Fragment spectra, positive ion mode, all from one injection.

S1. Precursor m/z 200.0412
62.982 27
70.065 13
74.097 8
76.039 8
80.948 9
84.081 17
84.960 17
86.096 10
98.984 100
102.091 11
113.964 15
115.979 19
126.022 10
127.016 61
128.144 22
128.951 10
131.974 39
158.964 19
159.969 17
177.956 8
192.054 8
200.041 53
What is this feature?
No annotation. Observed at 0.3 min.

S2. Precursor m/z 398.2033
67.101 7
68.879 7
70.065 31 C4H8N+
84.044 12 C4H6NO+
84.081 8 C5H10N+
86.096 14 C5H12N+
89.903 6
97.102 6 C7H13+
99.071 6
110.071 100 C5H8N3+
111.044 8 C6H7O2+
116.071 8 C5H10NO2+
129.055 7 C6H9O3+
129.102 15 C6H13N2O+
131.082 6 C5H11N2O2+
156.077 12 C6H10N3O2+
239.114 9 C10H15N4O3+
249.098 11 C11H13N4O3+
251.165 7
265.974 7
267.109 26 C11H15N4O4+
292.737 7
What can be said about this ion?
C17H28N5O6+; most likely C17H27N5O6 as [M+H]+. No structure assigned. Confidence 0.99. Observed at 0.5 min.
Candidates for C17H27N5O6 [M+H]+, with the chance of each: CCC(C)C(NC(=O)C(CCC(=O)O)NC(=O)C(N)Cc1cnc[nH]1)C(=O)O 0.10 | CC(C)CC(NC(=O)C(CCC(=O)O)NC(=O)C(N)Cc1cnc[nH]1)C(=O)O 0.05 | other 0.85

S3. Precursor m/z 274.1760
59.079 4
72.081 41 C4H10N+
86.096 7 C5H12N+
101.980 4
118.086 11 C5H12NO2+
129.102 100 C6H13N2O+
130.105 5
145.060 5 C5H9N2O3+
157.097 18 C7H13N2O2+
171.917 4
186.923 6
193.886 4
214.917 5
232.905 4
232.928 9
243.832 4
Identity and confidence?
Best ion formula, uncertain: C12H24N3O4+. This ion alone may not settle the call. Confidence 0.56. Observed at 0.8 min.

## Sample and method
Species: Mus sp.
MS platform: Q Exactive
Sample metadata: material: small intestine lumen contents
Project: Mice GI lumen contents
Tags: Metabolomics, Mice, Mice GI contents
Repository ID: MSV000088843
